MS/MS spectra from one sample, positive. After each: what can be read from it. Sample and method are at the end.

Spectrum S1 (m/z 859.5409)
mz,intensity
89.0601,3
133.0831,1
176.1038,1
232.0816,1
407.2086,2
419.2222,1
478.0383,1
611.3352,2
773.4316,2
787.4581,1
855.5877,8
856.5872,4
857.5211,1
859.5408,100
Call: Best ion formula, uncertain: C43H80NaO15+. This scan alone may not settle the call. It comes off at 6.3 min.

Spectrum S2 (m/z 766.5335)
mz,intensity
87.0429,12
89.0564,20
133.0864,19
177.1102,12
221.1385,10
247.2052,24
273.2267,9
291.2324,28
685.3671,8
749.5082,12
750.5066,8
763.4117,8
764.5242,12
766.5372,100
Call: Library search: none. No confident formula. Losses from the precursor: NH3 to 749.5082. Fragments with one fitting formula: 133.0864 C6H13O3+, 87.0429 C4H7O2+. Possible markers: 133.0864 (polyethylene glycol unit). It comes off at 6.3 min.

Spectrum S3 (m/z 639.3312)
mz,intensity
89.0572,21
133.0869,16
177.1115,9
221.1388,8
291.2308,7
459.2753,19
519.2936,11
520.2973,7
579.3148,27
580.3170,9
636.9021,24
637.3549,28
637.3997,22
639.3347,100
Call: Best ion formula, uncertain: C31H52NaO12+. This scan alone may not settle the call. It comes off at 6.3 min.

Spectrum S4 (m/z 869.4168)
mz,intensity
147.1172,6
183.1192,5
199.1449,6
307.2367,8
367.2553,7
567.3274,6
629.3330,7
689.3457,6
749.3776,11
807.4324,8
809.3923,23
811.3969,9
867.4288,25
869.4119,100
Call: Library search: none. No confident formula. Losses from the precursor: C2H4O2 to 809.3923. Fragments with one fitting formula: 147.1172 C11H15+. It comes off at 6.2 min.

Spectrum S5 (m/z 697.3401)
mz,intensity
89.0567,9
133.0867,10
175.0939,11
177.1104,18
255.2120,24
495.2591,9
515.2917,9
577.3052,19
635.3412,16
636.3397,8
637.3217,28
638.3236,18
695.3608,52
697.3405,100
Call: Best ion formula, uncertain: C33H54NaO14+. Another ion of the same compound would help confirm this. It comes off at 6.3 min.

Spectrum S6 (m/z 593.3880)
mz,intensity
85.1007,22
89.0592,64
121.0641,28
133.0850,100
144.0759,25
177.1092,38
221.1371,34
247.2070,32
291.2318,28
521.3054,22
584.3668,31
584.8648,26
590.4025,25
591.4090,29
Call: Best ion formula, uncertain: C30H57O11+. Another ion of the same compound would help confirm this. It comes off at 6.2 min.

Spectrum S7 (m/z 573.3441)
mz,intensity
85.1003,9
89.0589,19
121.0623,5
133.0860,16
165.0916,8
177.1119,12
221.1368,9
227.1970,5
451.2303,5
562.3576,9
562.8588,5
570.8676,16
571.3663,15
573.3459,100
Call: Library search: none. No confident formula. Fragments with one fitting formula: 165.0916 C10H13O2+, 133.0860 C6H13O3+, 89.0589 C4H9O2+, 85.1003 C6H13+. Possible markers: 133.0860 (polyethylene glycol unit), 89.0589 (polyethylene glycol unit). It comes off at 6.2 min.

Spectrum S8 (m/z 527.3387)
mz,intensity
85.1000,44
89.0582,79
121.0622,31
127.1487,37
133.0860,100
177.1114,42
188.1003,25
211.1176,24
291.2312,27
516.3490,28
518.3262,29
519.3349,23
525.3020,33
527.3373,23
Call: Best ion formula, uncertain: C25H51O11+. This scan alone may not settle the call. It comes off at 6.2 min.

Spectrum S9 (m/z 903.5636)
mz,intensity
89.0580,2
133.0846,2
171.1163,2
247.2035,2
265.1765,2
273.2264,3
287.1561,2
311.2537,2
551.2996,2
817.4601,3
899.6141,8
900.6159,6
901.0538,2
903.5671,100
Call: Best ion formula, uncertain: C45H84NaO16+. Another ion of the same compound would help confirm this. It comes off at 6.3 min.

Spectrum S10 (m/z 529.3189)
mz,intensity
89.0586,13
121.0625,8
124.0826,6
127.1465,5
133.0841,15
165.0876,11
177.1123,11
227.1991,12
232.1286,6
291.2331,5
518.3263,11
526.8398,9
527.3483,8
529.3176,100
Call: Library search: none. No confident formula. Fragments with one fitting formula: 89.0586 C4H9O2+. Possible markers: 89.0586 (polyethylene glycol unit). It comes off at 6.2 min.

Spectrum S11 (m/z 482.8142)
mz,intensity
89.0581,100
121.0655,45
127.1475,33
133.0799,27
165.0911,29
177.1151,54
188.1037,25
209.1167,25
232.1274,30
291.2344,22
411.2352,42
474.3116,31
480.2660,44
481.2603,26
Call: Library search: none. No confident formula. Fragments with one fitting formula: 127.1475 C9H19+, 121.0655 C8H9O+. It comes off at 6.3 min.

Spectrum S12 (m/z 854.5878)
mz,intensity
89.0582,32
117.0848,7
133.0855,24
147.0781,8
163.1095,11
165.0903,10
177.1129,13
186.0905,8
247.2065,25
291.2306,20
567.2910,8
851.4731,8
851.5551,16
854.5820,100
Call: Best ion formula, uncertain: C43H84NO15+. This scan alone may not settle the call. It comes off at 6.3 min.

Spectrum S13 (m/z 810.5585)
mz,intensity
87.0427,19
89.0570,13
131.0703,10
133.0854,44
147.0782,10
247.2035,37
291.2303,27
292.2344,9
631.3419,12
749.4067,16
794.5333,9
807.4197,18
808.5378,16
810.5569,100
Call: Best ion formula, uncertain: C41H80NO14+. This scan alone may not settle the call. It comes off at 6.3 min.

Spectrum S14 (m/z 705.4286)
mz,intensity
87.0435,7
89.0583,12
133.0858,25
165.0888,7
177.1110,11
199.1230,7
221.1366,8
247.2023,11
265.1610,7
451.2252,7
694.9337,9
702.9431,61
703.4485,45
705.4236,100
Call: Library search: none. No confident formula. Fragments with one fitting formula: 87.0435 C4H7O2+. It comes off at 6.2 min.

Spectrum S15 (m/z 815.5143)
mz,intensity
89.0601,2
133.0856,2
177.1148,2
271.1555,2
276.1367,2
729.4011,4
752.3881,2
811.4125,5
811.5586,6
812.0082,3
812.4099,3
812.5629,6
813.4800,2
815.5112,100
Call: Best ion formula, uncertain: C41H76NaO14+. Another ion of the same compound would help confirm this. It comes off at 6.3 min.

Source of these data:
Sample origin: Homo sapiens
Mass spectrometer: maXis
Study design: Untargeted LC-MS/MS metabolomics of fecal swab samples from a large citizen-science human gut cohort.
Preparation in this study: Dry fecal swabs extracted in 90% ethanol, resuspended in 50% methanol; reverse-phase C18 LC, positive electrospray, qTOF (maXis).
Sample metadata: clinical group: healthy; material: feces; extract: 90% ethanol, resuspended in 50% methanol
Data set: AmericanGut3K dataset
Keywords: Fecal
Accession: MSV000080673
